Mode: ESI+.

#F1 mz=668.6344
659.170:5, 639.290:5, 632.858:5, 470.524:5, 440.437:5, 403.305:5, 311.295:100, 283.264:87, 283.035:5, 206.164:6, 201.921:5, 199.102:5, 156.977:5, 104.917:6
[M+NH4]+ of CE 18:1, C45H78O2. A better scan would help confirm this. Observed at 29.4 min.
Assigned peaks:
283.264 C18H35O2+
311.295 C20H39O2+

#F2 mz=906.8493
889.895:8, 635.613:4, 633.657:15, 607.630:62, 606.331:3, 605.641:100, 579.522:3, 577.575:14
Best ion formula, uncertain: C57H112NO6+. A better scan would help confirm this. Observed at 29.7 min.

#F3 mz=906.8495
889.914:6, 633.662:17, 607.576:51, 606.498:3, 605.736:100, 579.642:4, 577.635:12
Composition C57H112NO6+; not identified further. A better scan would help confirm this. Observed at 29.4 min.

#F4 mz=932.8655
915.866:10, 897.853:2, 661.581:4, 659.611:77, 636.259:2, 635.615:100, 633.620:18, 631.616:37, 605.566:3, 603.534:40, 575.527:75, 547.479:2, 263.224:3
Best ion formula, uncertain: C59H114NO6+. Observed at 29.6 min.

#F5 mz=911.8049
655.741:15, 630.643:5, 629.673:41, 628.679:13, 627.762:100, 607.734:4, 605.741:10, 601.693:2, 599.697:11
Composition C57H108NaO6+; not identified further. A better scan would help confirm this. Observed at 29.5 min.

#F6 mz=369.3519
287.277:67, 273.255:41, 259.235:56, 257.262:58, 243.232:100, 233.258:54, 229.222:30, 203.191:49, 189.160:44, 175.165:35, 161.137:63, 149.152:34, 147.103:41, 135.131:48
Best ion formula, uncertain: C27H45+. A better scan would help confirm this. Much of the strong signal is not assigned to this ion. Observed at 29.5 min.

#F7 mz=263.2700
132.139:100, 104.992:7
Best ion formula, uncertain: C14H35N2O2+. Observed at 29.5 min.
Assigned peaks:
132.139 C7H18NO+

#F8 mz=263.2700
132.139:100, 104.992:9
Best ion formula, uncertain: C14H35N2O2+. Observed at 29.7 min.
Assigned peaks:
132.139 C7H18NO+

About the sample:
Source: Homo sapiens
Mass spectrometer: LTQ Velos ETD
Material: blood plasma
Method: LC-MS/MS lipidomics, positive mode
Study: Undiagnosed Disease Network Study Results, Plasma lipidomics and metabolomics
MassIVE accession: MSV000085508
